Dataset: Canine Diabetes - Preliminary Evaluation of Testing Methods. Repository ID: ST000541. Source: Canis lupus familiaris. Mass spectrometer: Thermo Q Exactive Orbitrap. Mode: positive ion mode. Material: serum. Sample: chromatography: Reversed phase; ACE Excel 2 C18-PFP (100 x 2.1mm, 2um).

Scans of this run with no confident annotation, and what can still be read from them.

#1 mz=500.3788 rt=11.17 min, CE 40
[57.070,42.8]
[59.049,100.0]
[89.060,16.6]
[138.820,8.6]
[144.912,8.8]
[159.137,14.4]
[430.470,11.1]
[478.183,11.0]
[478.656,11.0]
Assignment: Tentatively PPG (8), CC(O)COC(C)COC(C)COC(C)COC(C)COC(C)COC(C)COC(C)CO (C24H50O9, [M+NH4]+). The call may need more than this one scan. Confidence 0.54.
Candidates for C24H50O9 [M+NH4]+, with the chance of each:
  PPG (8), CC(O)COC(C)COC(C)COC(C)COC(C)COC(C)COC(C)COC(C)CO: 54%
  something else: 46%

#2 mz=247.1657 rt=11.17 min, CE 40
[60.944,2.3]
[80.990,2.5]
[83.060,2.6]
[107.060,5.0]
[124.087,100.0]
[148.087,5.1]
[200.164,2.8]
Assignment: Tentative composition C12H19N6+. Confidence 0.74.

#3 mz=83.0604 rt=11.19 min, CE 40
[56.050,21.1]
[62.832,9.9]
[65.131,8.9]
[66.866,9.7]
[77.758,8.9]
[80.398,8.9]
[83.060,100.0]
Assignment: Precursor loses HCN to 56.050. Ion formula C4H7N2+; adduct and structure open. A better scan would help confirm this.

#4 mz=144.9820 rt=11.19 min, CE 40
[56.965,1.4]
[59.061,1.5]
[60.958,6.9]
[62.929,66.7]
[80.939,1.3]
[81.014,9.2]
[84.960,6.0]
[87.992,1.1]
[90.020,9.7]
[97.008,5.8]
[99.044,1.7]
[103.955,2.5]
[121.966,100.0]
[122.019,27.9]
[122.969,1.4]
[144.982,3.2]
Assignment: Reads as inorganic or metal-containing ion. Confidence 0.80.

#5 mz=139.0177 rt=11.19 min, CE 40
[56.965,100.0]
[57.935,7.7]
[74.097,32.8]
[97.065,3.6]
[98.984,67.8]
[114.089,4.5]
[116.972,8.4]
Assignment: Reads as inorganic or metal-containing ion. Confidence 0.80.

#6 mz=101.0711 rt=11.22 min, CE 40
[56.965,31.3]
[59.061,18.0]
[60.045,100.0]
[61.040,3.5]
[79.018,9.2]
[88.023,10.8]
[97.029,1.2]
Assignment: Precursor loses C2H2O to 59.061. Tentative composition C4H9N2O+. Confidence 0.88.

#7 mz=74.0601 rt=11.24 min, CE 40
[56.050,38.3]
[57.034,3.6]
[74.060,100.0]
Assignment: Precursor loses H2O to 56.050. Tentatively Aminoacetone, CC(=O)CN (C3H7NO, [M+H]+). Confidence 0.52.
Candidates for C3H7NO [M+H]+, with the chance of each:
  Aminoacetone, CC(=O)CN: 52%
  something else: 48%

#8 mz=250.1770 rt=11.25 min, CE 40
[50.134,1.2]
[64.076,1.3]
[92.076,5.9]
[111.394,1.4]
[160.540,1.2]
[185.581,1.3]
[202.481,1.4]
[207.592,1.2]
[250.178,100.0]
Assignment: Ion formula C13H25NNaO2+; adduct and structure open. Another ion of the same compound would help confirm this.

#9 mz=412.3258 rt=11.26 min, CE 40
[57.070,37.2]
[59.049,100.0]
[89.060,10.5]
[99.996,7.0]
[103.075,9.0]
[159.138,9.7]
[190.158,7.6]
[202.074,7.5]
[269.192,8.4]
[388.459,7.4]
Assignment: No confident formula. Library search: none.

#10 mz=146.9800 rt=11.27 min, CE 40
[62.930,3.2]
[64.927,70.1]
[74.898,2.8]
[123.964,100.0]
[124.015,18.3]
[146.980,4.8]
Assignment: Reads as inorganic or metal-containing ion. Confidence 0.80.

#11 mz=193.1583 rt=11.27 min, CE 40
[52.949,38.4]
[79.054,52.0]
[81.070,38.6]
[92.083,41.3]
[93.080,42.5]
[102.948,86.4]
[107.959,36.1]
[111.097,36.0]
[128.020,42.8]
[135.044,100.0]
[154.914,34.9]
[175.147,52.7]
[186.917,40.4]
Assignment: Precursor loses H2O to 175.147. Ion formula C13H21O+; adduct and structure open. A better scan would help confirm this. Some main peaks are unassigned, so the spectrum may be mixed.

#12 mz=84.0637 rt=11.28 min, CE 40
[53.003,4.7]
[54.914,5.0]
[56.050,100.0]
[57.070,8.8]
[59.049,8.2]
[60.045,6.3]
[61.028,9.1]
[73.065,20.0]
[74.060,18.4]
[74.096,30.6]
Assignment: C4H7N2+; most likely C4H6N2 as [M+H]+. No structure assigned. The selected precursor is its M+1 isotope peak. Confidence 0.83.

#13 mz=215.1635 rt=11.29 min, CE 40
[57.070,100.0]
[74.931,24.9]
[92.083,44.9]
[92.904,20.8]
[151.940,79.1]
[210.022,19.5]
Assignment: Tentative composition C12H23O3+. Some main peaks are unassigned, so the spectrum may be mixed.

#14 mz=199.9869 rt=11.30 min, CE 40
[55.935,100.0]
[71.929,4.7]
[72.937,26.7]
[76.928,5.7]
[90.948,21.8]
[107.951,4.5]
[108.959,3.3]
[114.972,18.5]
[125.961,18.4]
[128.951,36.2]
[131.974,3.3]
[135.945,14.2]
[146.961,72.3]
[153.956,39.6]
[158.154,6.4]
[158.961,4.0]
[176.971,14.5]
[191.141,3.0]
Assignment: Reads as inorganic or metal-containing ion. Confidence 0.80.

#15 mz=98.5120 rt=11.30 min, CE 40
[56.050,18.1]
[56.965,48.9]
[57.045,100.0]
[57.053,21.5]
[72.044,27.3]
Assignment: No confident formula. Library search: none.

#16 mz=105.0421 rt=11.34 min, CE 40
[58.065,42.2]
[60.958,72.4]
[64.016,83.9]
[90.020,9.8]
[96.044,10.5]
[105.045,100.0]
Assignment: No confident formula. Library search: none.

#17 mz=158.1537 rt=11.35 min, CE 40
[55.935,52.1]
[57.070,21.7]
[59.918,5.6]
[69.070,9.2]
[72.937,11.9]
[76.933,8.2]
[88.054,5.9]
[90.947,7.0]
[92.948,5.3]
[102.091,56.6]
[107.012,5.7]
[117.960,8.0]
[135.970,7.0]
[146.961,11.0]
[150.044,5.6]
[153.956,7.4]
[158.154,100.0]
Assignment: Precursor loses C4H8 to 102.091. Ion formula C9H20NO+; adduct and structure open.

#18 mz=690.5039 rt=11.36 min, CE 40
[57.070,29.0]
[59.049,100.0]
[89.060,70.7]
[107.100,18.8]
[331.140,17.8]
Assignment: Candidate ion formulas, none certain: C37H73NO8P+ (score 0.33, explains 87%). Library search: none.

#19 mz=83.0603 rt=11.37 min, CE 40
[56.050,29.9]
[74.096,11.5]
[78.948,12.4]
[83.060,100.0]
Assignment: Precursor loses HCN to 56.050. C4H7N2+; most likely C4H6N2 as [M+H]+. No structure assigned. Confidence 0.78.
Candidates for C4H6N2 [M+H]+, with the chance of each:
  Fomepizole, Cc1cn[nH]c1: 41%
  1-Methylimidazole, Cn1ccnc1: 14%
  4-methylimidazole, Cc1cnc[nH]1: 7%
  something else: 38%

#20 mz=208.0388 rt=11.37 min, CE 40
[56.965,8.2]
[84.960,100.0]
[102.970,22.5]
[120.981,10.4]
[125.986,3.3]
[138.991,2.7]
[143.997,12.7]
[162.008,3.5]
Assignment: Reads as inorganic or metal-containing ion. Confidence 0.80.

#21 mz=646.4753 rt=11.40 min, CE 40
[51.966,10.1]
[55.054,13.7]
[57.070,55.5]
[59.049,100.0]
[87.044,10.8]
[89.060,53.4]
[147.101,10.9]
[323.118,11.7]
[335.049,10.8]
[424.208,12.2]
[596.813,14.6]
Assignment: No confident formula. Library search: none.

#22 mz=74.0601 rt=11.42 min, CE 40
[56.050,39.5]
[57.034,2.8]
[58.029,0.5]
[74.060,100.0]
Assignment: Precursor loses H2O to 56.050. C3H8NO+; most likely C3H7NO as [M+H]+. No structure assigned. Confidence 0.95.
Candidates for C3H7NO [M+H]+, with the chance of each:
  Aminoacetone, CC(=O)CN: 24%
  Acetone oxime, CC(C)=NO: 6%
  N-Methylacetamide, CNC(C)=O: 3%
  3-Aminopropanal, NCCC=O: 3%
  something else: 64%

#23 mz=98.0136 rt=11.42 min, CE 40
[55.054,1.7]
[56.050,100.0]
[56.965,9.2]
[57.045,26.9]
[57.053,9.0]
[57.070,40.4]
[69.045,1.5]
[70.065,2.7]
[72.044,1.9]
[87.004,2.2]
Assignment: No confident formula. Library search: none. The spectrum may be mixed.

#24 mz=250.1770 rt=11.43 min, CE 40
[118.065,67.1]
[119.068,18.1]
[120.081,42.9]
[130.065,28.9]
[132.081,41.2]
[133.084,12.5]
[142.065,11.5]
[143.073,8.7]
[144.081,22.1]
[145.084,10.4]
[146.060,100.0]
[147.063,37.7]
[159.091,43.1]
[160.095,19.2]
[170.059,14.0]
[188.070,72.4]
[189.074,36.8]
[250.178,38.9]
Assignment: Ion formula C13H25NNaO2+; adduct and structure open. Another ion of the same compound would help confirm this. Some main peaks are unassigned, so the spectrum may be mixed.

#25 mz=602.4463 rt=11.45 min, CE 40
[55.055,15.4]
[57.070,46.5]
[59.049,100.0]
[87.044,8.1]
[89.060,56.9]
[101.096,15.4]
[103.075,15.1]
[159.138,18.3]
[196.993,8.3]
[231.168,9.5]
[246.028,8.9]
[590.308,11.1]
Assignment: C29H64NO11+; most likely C29H60O11 as [M+NH4]+. No structure assigned. Likely class: Organooxygen compounds. Confidence 0.71.
